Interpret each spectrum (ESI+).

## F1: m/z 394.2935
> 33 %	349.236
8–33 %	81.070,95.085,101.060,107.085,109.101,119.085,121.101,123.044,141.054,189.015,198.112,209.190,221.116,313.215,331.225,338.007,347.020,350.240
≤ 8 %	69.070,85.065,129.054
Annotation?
Best ion formula, uncertain: C23H40NO4+. Retention time: 333 s.
Assigned peaks: 349.236 = C21H33O4+ loss of C2H7N; 331.225 = C21H31O3+ loss of C2H9NO; 313.215 = C21H29O2+ loss of C2H11NO2; 221.116 = C13H17O3+; 209.190 = C14H25O+; 198.112 = C10H16NO3+; 141.054 = C7H9O3+; 129.054 = C6H9O3+; 123.044 = C7H7O2+; 121.101 = C9H13+; 119.085 = C9H11+; 109.101 = C8H13+; 107.085 = C8H11+; 101.060 = C5H9O2+; 95.085 = C7H11+; 85.065 = C5H9O+; 81.070 = C6H9+; 69.070 = C5H9+

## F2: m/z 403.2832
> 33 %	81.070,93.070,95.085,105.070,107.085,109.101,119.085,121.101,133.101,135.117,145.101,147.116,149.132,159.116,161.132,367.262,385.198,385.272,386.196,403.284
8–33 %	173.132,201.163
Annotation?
Tentatively terpestacin, CC1=CCC2(C)C(=O)C(O)=C(C(C)CO)C2CC=C(C)C(O)CCC(C)=CCC1 (C25H38O4, [M+H]+). Retention time: 335 s.
Structure candidates for C25H38O4 [M+H]+, most likely first: terpestacin, CC1=CCC2(C)C(=O)C(O)=C(C(C)CO)C2CC=C(C)C(O)CCC(C)=CCC1 0.51; not listed 0.49
Assigned peaks: 403.284 = C25H39O4+ (precursor); 385.272 = C25H37O3+ loss of H2O; 367.262 = C25H35O2+ loss of 2 H2O; 201.163 = C15H21+; 173.132 = C13H17+; 161.132 = C12H17+; 159.116 = C12H15+; 149.132 = C11H17+; 147.116 = C11H15+; 145.101 = C11H13+; 135.117 = C10H15+; 133.101 = C10H13+; 121.101 = C9H13+; 119.085 = C9H11+; 109.101 = C8H13+; 107.085 = C8H11+; 105.070 = C8H9+; 95.085 = C7H11+; 93.070 = C7H9+; 81.070 = C6H9+

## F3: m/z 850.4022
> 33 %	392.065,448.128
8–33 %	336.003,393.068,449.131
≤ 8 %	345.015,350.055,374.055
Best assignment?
Best ion formula, uncertain: C46H60NO14+. Another ion of the same compound would help confirm this. Retention time: 335 s.

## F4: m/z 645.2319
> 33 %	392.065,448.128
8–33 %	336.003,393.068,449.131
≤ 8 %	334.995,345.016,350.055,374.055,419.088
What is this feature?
Best ion formula, uncertain: C33H39O13+. The selected precursor is its M+2 isotope peak. Retention time: 333 s.

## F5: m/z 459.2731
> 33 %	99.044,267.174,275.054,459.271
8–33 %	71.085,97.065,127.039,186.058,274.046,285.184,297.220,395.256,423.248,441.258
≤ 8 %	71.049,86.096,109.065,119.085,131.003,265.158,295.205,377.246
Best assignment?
Best ion formula, uncertain: C27H39O6+. Retention time: 334 s.
Assigned peaks: 459.271 = C27H39O6+ (precursor); 395.256 = C26H35O3+ loss of CH2O2 + H2O; 377.246 = C26H33O2+ loss of CH6O4; 297.220 = C21H29O+; 295.205 = C21H27O+; 285.184 = C19H25O2+; 275.054 = C14H11O6+; 267.174 = C19H23O+; 265.158 = C19H21O+; 127.039 = C6H7O3+; 119.085 = C9H11+; 109.065 = C7H9O+; 99.044 = C5H7O2+; 97.065 = C6H9O+; 71.085 = C5H11+; 71.049 = C4H7O+

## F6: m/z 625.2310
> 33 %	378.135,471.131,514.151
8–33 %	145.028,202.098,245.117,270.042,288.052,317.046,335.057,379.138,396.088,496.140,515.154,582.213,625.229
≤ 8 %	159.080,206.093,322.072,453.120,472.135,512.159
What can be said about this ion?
Formula candidates: C20H42N4O16P+, score 0.27. Retention time: 336 s.

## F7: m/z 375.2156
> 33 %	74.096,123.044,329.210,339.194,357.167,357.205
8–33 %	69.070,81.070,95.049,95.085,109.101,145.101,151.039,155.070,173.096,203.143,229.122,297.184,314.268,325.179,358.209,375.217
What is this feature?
Likely formula C22H30O5 ([M+H]+, ion C22H31O5+). Retention time: 335 s.
Assigned peaks: 375.217 = C22H31O5+ (precursor); 357.205 = C22H29O4+ loss of H2O; 339.194 = C22H27O3+ loss of 2 H2O; 329.210 = C21H29O3+ loss of CH2O2; 325.179 = C21H25O3+ loss of CH6O2; 297.184 = C20H25O2+ loss of C2H6O3; 229.122 = C15H17O2+; 203.143 = C14H19O+; 173.096 = C12H13O+; 155.070 = C8H11O3+; 151.039 = C8H7O3+; 145.101 = C11H13+; 123.044 = C7H7O2+; 109.101 = C8H13+; 95.085 = C7H11+; 95.049 = C6H7O+; 81.070 = C6H9+; 69.070 = C5H9+

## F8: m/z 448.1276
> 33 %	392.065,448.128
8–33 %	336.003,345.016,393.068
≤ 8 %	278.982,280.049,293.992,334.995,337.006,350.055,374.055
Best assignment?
Likely metal adduct ion. Retention time: 332 s.

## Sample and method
Organism: Alternaria
Acquired on: Q Exactive
Extract: ethyl acetate
Method: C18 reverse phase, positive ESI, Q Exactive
Time: 3 weeks
Material: fungal culture extract
Title: Chemical and Genetic Fungal Diversity
